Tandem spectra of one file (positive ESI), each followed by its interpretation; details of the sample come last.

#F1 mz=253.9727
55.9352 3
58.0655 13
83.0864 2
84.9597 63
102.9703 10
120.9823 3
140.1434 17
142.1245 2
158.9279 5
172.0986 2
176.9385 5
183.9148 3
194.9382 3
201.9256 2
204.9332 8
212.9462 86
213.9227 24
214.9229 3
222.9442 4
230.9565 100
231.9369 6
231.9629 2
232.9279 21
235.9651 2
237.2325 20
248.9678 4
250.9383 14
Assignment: Reads as inorganic or metal-containing ion. RT 0.2 min.

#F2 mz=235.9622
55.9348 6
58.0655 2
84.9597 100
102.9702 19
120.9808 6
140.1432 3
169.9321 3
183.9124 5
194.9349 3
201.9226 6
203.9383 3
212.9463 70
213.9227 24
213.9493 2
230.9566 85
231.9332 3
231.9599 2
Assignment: Reads as inorganic or metal-containing ion. RT 0.2 min.

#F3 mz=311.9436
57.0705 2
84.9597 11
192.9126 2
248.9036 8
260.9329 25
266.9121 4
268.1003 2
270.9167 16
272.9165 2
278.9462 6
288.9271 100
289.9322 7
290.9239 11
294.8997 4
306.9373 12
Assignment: Reads as inorganic or metal-containing ion. RT 0.2 min.

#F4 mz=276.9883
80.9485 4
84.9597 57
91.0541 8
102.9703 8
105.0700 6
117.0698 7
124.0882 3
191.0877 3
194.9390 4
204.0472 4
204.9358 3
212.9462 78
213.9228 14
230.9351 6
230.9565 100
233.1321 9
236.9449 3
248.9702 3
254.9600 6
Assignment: Reads as inorganic or metal-containing ion. RT 0.3 min.

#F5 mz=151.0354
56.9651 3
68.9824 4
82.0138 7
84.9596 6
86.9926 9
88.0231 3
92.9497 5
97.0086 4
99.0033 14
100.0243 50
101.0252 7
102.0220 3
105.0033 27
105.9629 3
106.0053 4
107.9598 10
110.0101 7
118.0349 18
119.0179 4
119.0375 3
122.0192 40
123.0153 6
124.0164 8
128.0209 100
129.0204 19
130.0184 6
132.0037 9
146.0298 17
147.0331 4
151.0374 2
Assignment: Reads as magnesium adduct ion (MgC5H7N2O2+). RT 0.2 min.

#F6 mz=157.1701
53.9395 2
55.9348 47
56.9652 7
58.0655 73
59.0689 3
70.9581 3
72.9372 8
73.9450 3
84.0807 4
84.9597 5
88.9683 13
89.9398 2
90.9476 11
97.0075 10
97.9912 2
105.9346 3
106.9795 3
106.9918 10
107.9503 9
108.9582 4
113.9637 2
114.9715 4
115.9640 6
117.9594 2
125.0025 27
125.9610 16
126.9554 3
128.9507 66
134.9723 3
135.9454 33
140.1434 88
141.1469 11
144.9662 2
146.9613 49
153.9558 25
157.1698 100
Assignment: Ion formula C9H21N2+; adduct and structure open. Much of the strong signal is not assigned to this ion. RT 0.2 min.

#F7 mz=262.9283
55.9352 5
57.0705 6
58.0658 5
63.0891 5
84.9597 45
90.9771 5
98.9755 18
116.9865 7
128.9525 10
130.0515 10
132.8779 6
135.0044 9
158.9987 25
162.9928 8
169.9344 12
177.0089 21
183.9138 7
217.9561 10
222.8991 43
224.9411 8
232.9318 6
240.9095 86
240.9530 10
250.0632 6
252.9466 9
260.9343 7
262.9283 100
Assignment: Reads as inorganic or metal-containing ion. RT 0.3 min.

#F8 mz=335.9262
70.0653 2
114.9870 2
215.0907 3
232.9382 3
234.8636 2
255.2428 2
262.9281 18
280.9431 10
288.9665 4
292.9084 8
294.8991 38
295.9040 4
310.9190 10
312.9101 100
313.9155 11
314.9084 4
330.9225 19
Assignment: Reads as inorganic or metal-containing ion. RT 0.3 min.

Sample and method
Mass spectrometer: Q Exactive
Sample: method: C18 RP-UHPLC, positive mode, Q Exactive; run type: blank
Project: ONR HumanStudy
